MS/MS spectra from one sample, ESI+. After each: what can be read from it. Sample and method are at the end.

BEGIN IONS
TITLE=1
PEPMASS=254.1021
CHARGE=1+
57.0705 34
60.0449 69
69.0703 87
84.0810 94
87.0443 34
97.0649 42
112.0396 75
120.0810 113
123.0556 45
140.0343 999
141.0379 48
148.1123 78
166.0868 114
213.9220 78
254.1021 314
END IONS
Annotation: C12H16NO5+; most likely C12H15NO5 as [M+H]+. No structure assigned. (p = 0.88). Retention time: 56 s.
Peak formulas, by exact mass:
  60.0449 = C2H6NO+
  69.0703 = C5H9+
  84.0810 = C5H10N+
  97.0649 = C6H9O+
  112.0396 = C5H6NO2+
  120.0810 = C8H10N+
  140.0343 = C6H6NO3+
  148.1123 = C10H14N+
  166.0868 = C9H12NO2+
  254.1021 = C12H16NO5+ precursor

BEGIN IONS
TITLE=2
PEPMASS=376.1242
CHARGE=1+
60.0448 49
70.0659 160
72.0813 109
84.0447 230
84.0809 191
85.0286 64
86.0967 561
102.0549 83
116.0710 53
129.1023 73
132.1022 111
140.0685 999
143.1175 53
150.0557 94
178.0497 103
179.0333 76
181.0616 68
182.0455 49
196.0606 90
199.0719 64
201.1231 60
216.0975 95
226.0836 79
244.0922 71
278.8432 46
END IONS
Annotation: C15H22NO10+; most likely C15H21NO10 as [M+H]+. No structure assigned. A better scan would help confirm this. (p = 0.85). Retention time: 59 s.
Peak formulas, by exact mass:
  60.0448 = C2H6NO+
  70.0659 = C4H8N+
  72.0813 = C4H10N+
  84.0447 = C4H6NO+
  84.0809 = C5H10N+
  85.0286 = C4H5O2+
  86.0967 = C5H12N+
  102.0549 = C4H8NO2+
  116.0710 = C5H10NO2+
  132.1022 = C6H14NO2+
  150.0557 = C8H8NO2+
  178.0497 = C9H8NO3+
  179.0333 = C9H7O4+
  182.0455 = C8H8NO4+
  196.0606 = C9H10NO4+
Chance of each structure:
  CC(=O)NC1C(O)CC(O)(C(=O)O)OC1C(OC(C)=O)C(O)COC(C)=O as [M+H-H2O]+: 0.05
  CC(=O)NC1C(OC(C)=O)CC2(O)OC1C(C(O)COC(C)=O)OC2=O as [M+H]+: 0.05
  CC(=O)NC1C(O)C=C(C(=O)O)OC1C(OC(C)=O)C(O)COC(C)=O as [M+H]+ (in silico): 0.03
  something else: 0.87

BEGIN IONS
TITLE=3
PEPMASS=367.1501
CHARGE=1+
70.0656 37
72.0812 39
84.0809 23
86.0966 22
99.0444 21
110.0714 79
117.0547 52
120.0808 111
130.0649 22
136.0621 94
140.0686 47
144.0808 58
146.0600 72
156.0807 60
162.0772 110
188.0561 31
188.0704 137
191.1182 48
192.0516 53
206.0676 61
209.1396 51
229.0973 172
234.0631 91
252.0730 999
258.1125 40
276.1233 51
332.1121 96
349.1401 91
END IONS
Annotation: [M+H]+ of C17H22N2O7; a weak lead is 1-beta-D-Glucopyranosyl-L-tryptophan, NC(Cc1cn(C2OC(CO)C(O)C(O)C2O)c2ccccc12)C(=O)O or something close to it. (p = 0.69). Retention time: 58 s.
Peak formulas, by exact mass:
  117.0547 = C5H9O3+
  120.0808 = C8H10N+
  144.0808 = C10H10N+
  146.0600 = C9H8NO+
  156.0807 = C11H10N+
  162.0772 = C6H12NO4+
  188.0704 = C11H10NO2+
  191.1182 = C11H15N2O+
  192.0516 = C6H10NO6+
  206.0676 = C7H12NO6+
  229.0973 = C13H13N2O2+
  252.0730 = C11H12N2O5+•
  258.1125 = C15H16NO3+
  276.1233 = C15H18NO4+
  332.1121 = C17H18NO6+
  349.1401 = C17H21N2O6+
Chance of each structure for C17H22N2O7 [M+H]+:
  1-beta-D-Glucopyranosyl-L-tryptophan, NC(Cc1cn(C2OC(CO)C(O)C(O)C2O)c2ccccc12)C(=O)O: 0.16
  Tryptophan 2-C-mannoside, NC(Cc1c(C2OC(CO)C(O)C(O)C2O)[nH]c2ccccc12)C(=O)O: 0.11
  something else: 0.73

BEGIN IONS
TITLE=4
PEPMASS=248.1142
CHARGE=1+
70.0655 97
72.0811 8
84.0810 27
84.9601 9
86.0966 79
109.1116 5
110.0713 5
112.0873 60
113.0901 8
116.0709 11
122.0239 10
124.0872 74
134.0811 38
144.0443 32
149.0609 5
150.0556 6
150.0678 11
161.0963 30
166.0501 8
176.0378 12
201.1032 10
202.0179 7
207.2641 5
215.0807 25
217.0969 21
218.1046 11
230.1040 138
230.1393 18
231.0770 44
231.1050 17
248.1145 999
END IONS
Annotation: Tentative composition C11H14N5O2+. A better scan would help confirm this. (p = 0.72). Retention time: 62 s.
Peak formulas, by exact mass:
  70.0655 = C4H8N+
  72.0811 = C4H10N+
  84.0810 = C5H10N+
  112.0873 = C5H10N3+
  116.0709 = C5H10NO2+
  122.0239 = C6H4NO2+
  124.0872 = C6H10N3+
  144.0443 = C9H6NO+
  150.0556 = C8H8NO2+
  215.0807 = C10H9N5O+•
  217.0969 = C10H11N5O+•
  218.1046 = C10H12N5O+
  230.1040 = C11H12N5O+
  248.1145 = C11H14N5O2+ precursor

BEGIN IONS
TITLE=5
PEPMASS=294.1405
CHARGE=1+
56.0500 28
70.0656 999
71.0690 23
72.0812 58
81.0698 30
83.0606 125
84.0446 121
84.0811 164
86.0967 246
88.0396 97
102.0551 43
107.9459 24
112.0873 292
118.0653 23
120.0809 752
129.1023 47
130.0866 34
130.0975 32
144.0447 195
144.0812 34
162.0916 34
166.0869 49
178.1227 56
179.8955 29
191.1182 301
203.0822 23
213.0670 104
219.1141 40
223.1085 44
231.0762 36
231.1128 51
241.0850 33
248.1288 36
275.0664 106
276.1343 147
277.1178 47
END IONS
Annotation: Small ions: 88.0396 C3H6NO2+, 86.0967 C5H12N+, 84.0811 C5H10N+, 84.0446 C4H6NO+, 83.0606 C4H7N2+, 72.0812 C4H10N+, 70.0656 C4H8N+. Possible markers: 86.0967 (leucine or isoleucine immonium), 84.0811 (lysine or pipecolate immonium), 70.0656 (proline immonium). Retention time: 61 s.

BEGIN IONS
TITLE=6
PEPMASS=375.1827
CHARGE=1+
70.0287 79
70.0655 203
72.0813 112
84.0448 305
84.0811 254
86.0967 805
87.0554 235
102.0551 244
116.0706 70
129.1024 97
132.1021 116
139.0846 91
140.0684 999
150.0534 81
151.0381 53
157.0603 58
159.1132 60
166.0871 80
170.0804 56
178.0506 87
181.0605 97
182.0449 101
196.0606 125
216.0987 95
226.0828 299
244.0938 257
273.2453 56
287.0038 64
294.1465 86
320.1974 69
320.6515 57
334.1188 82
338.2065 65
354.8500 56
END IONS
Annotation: Small ions: 157.0603 C6H9N2O3+, 116.0706 C5H10NO2+, 102.0551 C4H8NO2+, 87.0554 C3H7N2O+, 86.0967 C5H12N+, 84.0811 C5H10N+, 84.0448 C4H6NO+, 72.0813 C4H10N+, 70.0655 C4H8N+, 70.0287 C3H4NO+. Possible markers: 86.0967 (leucine or isoleucine immonium), 84.0811 (lysine or pipecolate immonium), 84.0448 (glutamate or glutamine fragment). Retention time: 57 s.

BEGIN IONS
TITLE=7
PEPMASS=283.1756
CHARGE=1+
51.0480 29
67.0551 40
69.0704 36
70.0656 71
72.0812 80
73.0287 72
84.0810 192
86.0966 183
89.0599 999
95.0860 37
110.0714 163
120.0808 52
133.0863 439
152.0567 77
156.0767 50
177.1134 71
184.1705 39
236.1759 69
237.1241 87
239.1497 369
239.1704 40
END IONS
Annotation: Small ions: 120.0808 C8H10N+, 89.0599 C4H9O2+, 86.0966 C5H12N+, 84.0810 C5H10N+, 73.0287 C3H5O2+, 72.0812 C4H10N+, 70.0656 C4H8N+. Possible markers: 89.0599 (polyethylene glycol unit), 86.0966 (leucine or isoleucine immonium), 84.0810 (lysine or pipecolate immonium). Retention time: 58 s.

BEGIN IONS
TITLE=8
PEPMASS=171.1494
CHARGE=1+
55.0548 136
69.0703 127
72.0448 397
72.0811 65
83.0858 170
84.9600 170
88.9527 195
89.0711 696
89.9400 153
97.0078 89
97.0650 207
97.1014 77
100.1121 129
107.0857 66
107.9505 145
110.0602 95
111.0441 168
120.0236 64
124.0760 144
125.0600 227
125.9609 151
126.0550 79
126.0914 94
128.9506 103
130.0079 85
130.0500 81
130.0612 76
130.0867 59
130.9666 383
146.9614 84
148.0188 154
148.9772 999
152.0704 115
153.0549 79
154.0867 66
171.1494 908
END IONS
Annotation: Tentative composition C9H19N2O+. Some main peaks are unassigned, so the spectrum may be mixed. Retention time: 57 s.

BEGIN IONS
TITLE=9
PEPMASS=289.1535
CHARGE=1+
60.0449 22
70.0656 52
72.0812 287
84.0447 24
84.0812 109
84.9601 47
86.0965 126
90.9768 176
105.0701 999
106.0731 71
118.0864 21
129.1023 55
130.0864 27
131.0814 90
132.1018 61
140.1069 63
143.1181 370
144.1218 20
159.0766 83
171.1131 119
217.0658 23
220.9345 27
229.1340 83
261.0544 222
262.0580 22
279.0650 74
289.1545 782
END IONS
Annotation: Tentative composition C16H21N2O3+. A better scan would help confirm this. (p = 0.59). Retention time: 60 s.
Peak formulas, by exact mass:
  70.0656 = C4H8N+
  72.0812 = C4H10N+
  84.0812 = C5H10N+
  86.0965 = C5H12N+
  105.0701 = C8H9+
  129.1023 = C6H13N2O+
  131.0814 = C5H11N2O2+
  132.1018 = C6H14NO2+
  140.1069 = C8H14NO+
  143.1181 = C7H15N2O+
  159.0766 = C6H11N2O3+
  171.1131 = C8H15N2O2+
  229.1340 = C14H17N2O+
  289.1545 = C16H21N2O3+ precursor

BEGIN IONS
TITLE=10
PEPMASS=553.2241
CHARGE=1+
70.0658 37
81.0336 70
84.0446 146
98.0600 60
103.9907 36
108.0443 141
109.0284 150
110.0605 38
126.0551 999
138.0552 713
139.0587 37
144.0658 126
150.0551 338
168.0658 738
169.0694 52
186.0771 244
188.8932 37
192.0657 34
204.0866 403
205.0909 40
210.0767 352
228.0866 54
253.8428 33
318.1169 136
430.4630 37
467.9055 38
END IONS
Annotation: C22H37N2O14+; most likely C22H36N2O14 as [M+H]+. No structure assigned. Likely class: Organooxygen compounds. (p = 0.80). Retention time: 63 s.
Peak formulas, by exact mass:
  81.0336 = C5H5O+
  84.0446 = C4H6NO+
  98.0600 = C5H8NO+
  108.0443 = C6H6NO+
  109.0284 = C6H5O2+
  126.0551 = C6H8NO2+
  138.0552 = C7H8NO2+
  144.0658 = C6H10NO3+
  150.0551 = C8H8NO2+
  168.0658 = C8H10NO3+
  186.0771 = C8H12NO4+
  204.0866 = C8H14NO5+
  210.0767 = C10H12NO4+
  228.0866 = C10H14NO5+
  318.1169 = C13H20NO8+
Chance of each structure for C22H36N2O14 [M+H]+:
  COC(=O)C(C)OC1C(NC(C)=O)C(O)OC(COC(C)=O)C1OC1OC(CO)C(O)C(O)C1NC(C)=O (in silico): 0.15
  something else: 0.85

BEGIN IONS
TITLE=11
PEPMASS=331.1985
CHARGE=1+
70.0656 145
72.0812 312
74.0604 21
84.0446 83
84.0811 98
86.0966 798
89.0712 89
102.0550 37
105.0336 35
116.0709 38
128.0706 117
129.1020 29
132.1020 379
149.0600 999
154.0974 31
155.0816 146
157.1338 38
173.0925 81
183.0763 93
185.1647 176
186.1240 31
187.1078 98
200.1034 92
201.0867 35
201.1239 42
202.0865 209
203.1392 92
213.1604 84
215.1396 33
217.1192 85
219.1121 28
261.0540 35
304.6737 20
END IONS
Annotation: C14H27N4O5+; most likely C14H26N4O5 as [M+H]+. No structure assigned. (p = 0.90). Retention time: 63 s.
Peak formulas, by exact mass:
  70.0656 = C4H8N+
  72.0812 = C4H10N+
  84.0446 = C4H6NO+
  84.0811 = C5H10N+
  86.0966 = C5H12N+
  89.0712 = C3H9N2O+
  128.0706 = C6H10NO2+
  132.1020 = C6H14NO2+
  149.0600 = C9H9O2+
  155.0816 = C7H11N2O2+
  173.0925 = C7H13N2O3+
  183.0763 = C8H11N2O3+
  185.1647 = C10H21N2O+
  187.1078 = C8H15N2O3+
  200.1034 = C8H14N3O3+
  201.1239 = C9H17N2O3+
  202.0865 = C12H12NO2+
  203.1392 = C9H19N2O3+
  213.1604 = C11H21N2O2+
  217.1192 = C9H17N2O4+
Chance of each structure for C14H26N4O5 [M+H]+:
  Gln-Ala-Ile, CCC(C)C(NC(=O)C(C)NC(=O)C(N)CCC(N)=O)C(=O)O: 0.06
  Gln-Ala-Leu, CC(C)CC(NC(=O)C(C)NC(=O)C(N)CCC(N)=O)C(=O)O: 0.05
  something else: 0.89

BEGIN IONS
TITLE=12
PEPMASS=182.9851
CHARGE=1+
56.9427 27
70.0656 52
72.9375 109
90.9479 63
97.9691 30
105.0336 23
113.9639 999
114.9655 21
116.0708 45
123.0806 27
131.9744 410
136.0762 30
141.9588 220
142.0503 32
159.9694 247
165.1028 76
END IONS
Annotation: Reads as inorganic or metal-containing ion. (p = 0.80). Retention time: 58 s.

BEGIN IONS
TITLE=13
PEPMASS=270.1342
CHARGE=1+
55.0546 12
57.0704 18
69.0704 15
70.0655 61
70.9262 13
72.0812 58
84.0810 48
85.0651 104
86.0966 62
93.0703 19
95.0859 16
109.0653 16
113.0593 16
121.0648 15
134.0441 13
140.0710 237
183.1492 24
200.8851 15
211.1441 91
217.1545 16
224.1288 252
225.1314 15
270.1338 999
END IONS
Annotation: C13H20NO5+; most likely C13H19NO5 as [M+H]+. No structure assigned. A better scan would help confirm this. (p = 0.73). Retention time: 64 s.
Peak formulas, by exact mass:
  55.0546 = C4H7+
  57.0704 = C4H9+
  69.0704 = C5H9+
  70.0655 = C4H8N+
  72.0812 = C4H10N+
  84.0810 = C5H10N+
  85.0651 = C5H9O+
  86.0966 = C5H12N+
  93.0703 = C7H9+
  95.0859 = C7H11+
  109.0653 = C7H9O+
  113.0593 = C6H9O2+
  121.0648 = C8H9O+
  134.0441 = C4H8NO4+
  140.0710 = C7H10NO2+
  224.1288 = C12H18NO3+
  270.1338 = C13H20NO5+ precursor

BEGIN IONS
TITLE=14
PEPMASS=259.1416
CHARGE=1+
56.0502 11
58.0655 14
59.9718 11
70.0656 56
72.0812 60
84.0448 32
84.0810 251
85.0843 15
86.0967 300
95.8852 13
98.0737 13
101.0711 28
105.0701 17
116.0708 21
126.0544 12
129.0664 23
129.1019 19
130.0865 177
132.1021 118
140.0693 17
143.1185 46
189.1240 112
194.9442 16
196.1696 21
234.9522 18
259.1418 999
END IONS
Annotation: [M+Na]+ of C13H20N2O2; best candidate, uncertain: N-(4-aminobutyl)-3-(4-hydroxyphenyl)propanimidic acid, NCCCCNC(=O)CCc1ccc(O)cc1. Another ion of the same compound would help confirm this. (p = 0.56). Retention time: 61 s.
Peak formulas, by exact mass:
  58.0655 = C3H8N+
  70.0656 = C4H8N+
  72.0812 = C4H10N+
  84.0448 = C4H6NO+
  84.0810 = C5H10N+
  86.0967 = C5H12N+
  101.0711 = C4H9N2O+
  105.0701 = C8H9+
  116.0708 = C5H10NO2+
  126.0544 = C6H8NO2+
  129.0664 = C5H9N2O2+
  129.1019 = C6H13N2O+
  130.0865 = C6H12NO2+
  132.1021 = C6H14NO2+
  140.0693 = C5H11NNaO2+
  143.1185 = C7H15N2O+
  189.1240 = C11H18NaO+
  259.1418 = C13H20N2NaO2+ precursor

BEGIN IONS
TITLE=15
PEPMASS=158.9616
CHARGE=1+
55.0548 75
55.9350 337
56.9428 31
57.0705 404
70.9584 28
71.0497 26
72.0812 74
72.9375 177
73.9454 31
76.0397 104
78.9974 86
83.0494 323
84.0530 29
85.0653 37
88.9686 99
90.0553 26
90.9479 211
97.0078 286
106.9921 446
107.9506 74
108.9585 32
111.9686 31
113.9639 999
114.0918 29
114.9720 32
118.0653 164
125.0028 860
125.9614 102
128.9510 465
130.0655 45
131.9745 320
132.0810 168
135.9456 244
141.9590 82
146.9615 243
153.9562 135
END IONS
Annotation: Reads as inorganic or metal-containing ion. (p = 0.80). Retention time: 63 s.

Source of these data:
Organism or sample type: Mus musculus
Instrument: Q Exactive
Sample metadata: strain: C57BL/6N; material: feces; method: C18 UHPLC, Q Exactive, positive mode
Title: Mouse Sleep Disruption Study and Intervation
